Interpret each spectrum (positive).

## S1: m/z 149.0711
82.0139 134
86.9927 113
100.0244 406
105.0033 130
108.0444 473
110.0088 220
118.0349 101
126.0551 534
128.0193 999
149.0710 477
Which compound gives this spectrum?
The ion is C8H9N2O+. A better scan would help confirm this. Some main peaks are unassigned, so the spectrum may be mixed. RT 195 s.

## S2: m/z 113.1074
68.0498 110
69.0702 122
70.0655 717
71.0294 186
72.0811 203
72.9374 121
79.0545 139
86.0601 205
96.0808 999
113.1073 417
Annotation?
C6H13N2+; most likely C6H12N2 as [M+H]+. No structure assigned. RT 195 s.
Peaks: 68.0498: C4H6N+ loss of C2H7N; 69.0702: C5H9+ loss of CH4N2; 70.0655: C4H8N+ loss of C2H5N; 72.0811: C4H10N+ loss of C2H3N; 96.0808: C6H10N+ loss of NH3; 113.1073: C6H13N2+ precursor

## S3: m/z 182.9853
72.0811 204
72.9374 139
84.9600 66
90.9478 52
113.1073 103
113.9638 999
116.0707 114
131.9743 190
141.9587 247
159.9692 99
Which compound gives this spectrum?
Reads as inorganic or metal-containing ion. RT 196 s.

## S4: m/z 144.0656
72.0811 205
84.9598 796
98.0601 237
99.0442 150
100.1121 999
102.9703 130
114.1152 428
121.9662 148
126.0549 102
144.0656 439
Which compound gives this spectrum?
The ion is C6H10NO3+. A better scan would help confirm this. Some main peaks are unassigned, so the spectrum may be mixed. RT 197 s.

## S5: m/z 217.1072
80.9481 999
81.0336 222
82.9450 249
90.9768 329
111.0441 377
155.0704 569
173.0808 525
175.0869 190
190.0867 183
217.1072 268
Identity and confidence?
Small ions: 173.0808 C8H13O4+, 155.0704 C8H11O3+, 111.0441 C6H7O2+, 81.0336 C5H5O+. RT 197 s.

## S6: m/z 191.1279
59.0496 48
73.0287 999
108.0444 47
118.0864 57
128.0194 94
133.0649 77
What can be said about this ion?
C9H19O4+; most likely C9H18O4 as [M+H]+. No structure assigned. RT 199 s.
Possible structures for C9H18O4 [M+H]+ (probability): 2-(2-butoxyethoxy)ethyl formate, CCCCOCCOCCOC=O (0.14); other (0.86)
Peaks: 59.0496: C3H7O+; 73.0287: C3H5O2+

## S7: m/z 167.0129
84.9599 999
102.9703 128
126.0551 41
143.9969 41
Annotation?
Likely calcium adduct ion: CaC5H7N2O2+. RT 199 s.

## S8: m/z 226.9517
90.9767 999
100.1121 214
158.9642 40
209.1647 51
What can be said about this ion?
Likely salt cluster ion: C3H3O6Na4+. RT 203 s.

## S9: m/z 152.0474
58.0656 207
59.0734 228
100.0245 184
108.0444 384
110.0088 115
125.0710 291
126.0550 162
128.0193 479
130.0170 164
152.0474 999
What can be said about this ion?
Best ion formula, uncertain: C6H11KNO+. This ion alone may not settle the call. Some main peaks are unassigned, so the spectrum may be mixed. RT 206 s.

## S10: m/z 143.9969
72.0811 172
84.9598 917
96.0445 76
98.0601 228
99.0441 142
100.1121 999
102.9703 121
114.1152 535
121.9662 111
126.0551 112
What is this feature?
Reads as inorganic or metal-containing ion. A better scan would help confirm this. RT 208 s.

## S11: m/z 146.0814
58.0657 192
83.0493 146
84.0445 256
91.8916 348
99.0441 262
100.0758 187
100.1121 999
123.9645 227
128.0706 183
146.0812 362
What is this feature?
The ion is C6H12NO3+. RT 212 s.

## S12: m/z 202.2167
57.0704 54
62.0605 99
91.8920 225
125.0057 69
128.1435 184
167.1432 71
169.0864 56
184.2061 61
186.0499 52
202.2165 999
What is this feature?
C12H28NO+; most likely C12H27NO as [M+H]+. No structure assigned. RT 215 s.

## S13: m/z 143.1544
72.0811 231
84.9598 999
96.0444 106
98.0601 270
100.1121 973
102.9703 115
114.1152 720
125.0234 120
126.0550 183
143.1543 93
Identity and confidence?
C8H19N2+; most likely C8H18N2 as [M+H]+. No structure assigned. RT 216 s.
Peaks: 72.0811: C4H10N+ loss of C4H9N; 100.1121: C6H14N+ loss of C2H5N; 143.1543: C8H19N2+ precursor

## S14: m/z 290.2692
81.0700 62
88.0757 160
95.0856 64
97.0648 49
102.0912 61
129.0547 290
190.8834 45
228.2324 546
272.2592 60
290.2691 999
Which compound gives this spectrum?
[M+H]+ of C16H35NO3; a weak lead is 2-[decyl-[2-(2-hydroxyethoxy)ethyl]amino]ethanol, CCCCCCCCCCN(CCO)CCOCCO or something close to it. RT 216 s.
Possible structures for C16H35NO3 [M+H]+ (probability): 2-[decyl-[2-(2-hydroxyethoxy)ethyl]amino]ethanol, CCCCCCCCCCN(CCO)CCOCCO (0.62); other (0.38)
Peaks: 81.0700: C6H9+; 88.0757: C4H10NO+; 95.0856: C7H11+; 97.0648: C6H9O+; 102.0912: C5H12NO+; 228.2324: C14H30NO+ loss of C2H6O2; 272.2592: C16H34NO2+ loss of H2O; 290.2691: C16H36NO3+ precursor

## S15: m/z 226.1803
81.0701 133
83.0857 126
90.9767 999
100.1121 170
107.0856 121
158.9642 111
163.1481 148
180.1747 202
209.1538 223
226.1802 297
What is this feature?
Best ion formula, uncertain: C13H24NO2+. RT 219 s.
Peaks: 81.0701: C6H9+; 83.0857: C6H11+; 100.1121: C6H14N+; 107.0856: C8H11+; 163.1481: C12H19+ loss of CH5NO2; 180.1747: C12H22N+ loss of CH2O2; 209.1538: C13H21O2+ loss of NH3; 226.1802: C13H24NO2+ precursor

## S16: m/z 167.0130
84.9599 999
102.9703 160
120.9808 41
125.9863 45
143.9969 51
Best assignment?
Reads as inorganic or metal-containing ion. RT 220 s.

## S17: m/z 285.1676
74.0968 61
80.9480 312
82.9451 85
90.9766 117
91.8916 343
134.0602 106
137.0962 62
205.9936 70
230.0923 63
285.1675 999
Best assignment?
Small ions: 74.0968 C4H12N+. RT 221 s.

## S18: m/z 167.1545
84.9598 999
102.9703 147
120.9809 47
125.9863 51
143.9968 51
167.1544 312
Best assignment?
Best ion formula, uncertain: C10H19N2+. This ion alone may not settle the call. Some main peaks are unassigned, so the spectrum may be mixed. RT 225 s.

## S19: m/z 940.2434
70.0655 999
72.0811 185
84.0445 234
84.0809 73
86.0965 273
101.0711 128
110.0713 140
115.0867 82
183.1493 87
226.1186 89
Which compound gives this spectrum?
Small ions: 115.0867 C5H11N2O+, 110.0713 C5H8N3+, 101.0711 C4H9N2O+, 86.0965 C5H12N+, 84.0809 C5H10N+, 84.0445 C4H6NO+, 72.0811 C4H10N+, 70.0655 C4H8N+. RT 226 s.

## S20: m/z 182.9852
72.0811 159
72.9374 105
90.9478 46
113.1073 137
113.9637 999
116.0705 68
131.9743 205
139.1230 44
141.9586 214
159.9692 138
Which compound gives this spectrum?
Reads as inorganic or metal-containing ion. RT 229 s.

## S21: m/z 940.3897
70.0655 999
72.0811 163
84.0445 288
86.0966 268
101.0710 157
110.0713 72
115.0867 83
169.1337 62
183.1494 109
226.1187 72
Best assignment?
Small ions: 169.1337 C9H17N2O+, 115.0867 C5H11N2O+, 110.0713 C5H8N3+, 101.0710 C4H9N2O+, 86.0966 C5H12N+, 84.0445 C4H6NO+, 72.0811 C4H10N+, 70.0655 C4H8N+. RT 229 s.

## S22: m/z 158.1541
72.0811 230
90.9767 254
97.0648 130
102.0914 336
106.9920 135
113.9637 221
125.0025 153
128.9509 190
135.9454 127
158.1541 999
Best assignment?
C9H20NO+; most likely C9H19NO as [M+H]+. No structure assigned. RT 231 s.

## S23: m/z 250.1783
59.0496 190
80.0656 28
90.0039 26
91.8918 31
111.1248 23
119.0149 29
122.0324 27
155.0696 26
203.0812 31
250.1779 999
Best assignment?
Best ion formula, uncertain: C13H25NNaO2+. This ion alone may not settle the call. RT 235 s.

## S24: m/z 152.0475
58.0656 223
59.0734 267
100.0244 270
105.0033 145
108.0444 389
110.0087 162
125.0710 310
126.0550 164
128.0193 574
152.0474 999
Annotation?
Small ions: 108.0444 C6H6NO+, 58.0656 C3H8N+. RT 236 s.

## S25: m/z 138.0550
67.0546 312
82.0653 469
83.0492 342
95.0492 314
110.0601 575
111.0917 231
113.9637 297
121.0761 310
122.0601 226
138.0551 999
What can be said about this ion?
The ion is C7H8NO2+. RT 238 s.

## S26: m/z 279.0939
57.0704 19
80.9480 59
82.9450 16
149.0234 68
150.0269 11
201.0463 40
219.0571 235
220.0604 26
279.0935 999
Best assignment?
Best ion formula, uncertain: C18H16OP+. A better scan would help confirm this. RT 239 s.

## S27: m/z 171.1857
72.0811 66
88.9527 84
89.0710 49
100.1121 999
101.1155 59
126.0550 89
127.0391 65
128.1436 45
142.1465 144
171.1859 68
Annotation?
C10H23N2+; most likely C10H22N2 as [M+H]+. No structure assigned. RT 241 s.
Peaks: 72.0811: C4H10N+ loss of C6H13N; 100.1121: C6H14N+ loss of C4H9N; 128.1436: C8H18N+ loss of C2H5N; 171.1859: C10H23N2+ precursor

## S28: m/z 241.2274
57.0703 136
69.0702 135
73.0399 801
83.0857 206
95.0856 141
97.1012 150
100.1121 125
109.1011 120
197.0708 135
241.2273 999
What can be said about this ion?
C14H29N2O+; most likely C14H28N2O as [M+H]+. No structure assigned. RT 241 s.
Peaks: 57.0703: C4H9+; 69.0702: C5H9+; 73.0399: C2H5N2O+; 83.0857: C6H11+; 95.0856: C7H11+; 97.1012: C7H13+; 100.1121: C6H14N+; 109.1011: C8H13+; 241.2273: C14H29N2O+ precursor

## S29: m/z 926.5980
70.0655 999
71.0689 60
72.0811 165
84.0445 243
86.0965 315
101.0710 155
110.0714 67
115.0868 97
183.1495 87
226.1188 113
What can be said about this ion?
Small ions: 115.0868 C5H11N2O+, 110.0714 C5H8N3+, 101.0710 C4H9N2O+, 86.0965 C5H12N+, 84.0445 C4H6NO+, 72.0811 C4H10N+, 70.0655 C4H8N+. RT 243 s.

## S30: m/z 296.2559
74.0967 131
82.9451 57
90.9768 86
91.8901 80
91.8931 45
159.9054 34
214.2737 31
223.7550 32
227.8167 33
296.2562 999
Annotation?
Best ion formula, uncertain: C16H35NNaO2+. This ion alone may not settle the call. RT 244 s.

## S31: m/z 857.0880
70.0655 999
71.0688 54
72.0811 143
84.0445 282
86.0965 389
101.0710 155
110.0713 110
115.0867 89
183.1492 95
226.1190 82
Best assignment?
Small ions: 115.0867 C5H11N2O+, 110.0713 C5H8N3+, 101.0710 C4H9N2O+, 86.0965 C5H12N+, 84.0445 C4H6NO+, 72.0811 C4H10N+, 70.0655 C4H8N+. RT 244 s.

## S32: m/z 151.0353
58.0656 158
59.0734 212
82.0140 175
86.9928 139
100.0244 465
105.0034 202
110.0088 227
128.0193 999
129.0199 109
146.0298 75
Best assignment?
Likely magnesium adduct ion: MgC5H7N2O2+. A better scan would help confirm this. RT 246 s.

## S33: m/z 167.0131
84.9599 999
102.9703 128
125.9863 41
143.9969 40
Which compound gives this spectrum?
Reads as inorganic or metal-containing ion. RT 247 s.

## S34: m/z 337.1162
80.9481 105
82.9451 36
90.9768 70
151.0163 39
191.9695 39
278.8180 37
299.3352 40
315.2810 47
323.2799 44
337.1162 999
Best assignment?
Best ion formula, uncertain: C17H18N2NaO4+. This ion alone may not settle the call. RT 249 s.

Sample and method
Sample origin: Homo sapiens
Instrument: Q Exactive
Material: human milk
Accession: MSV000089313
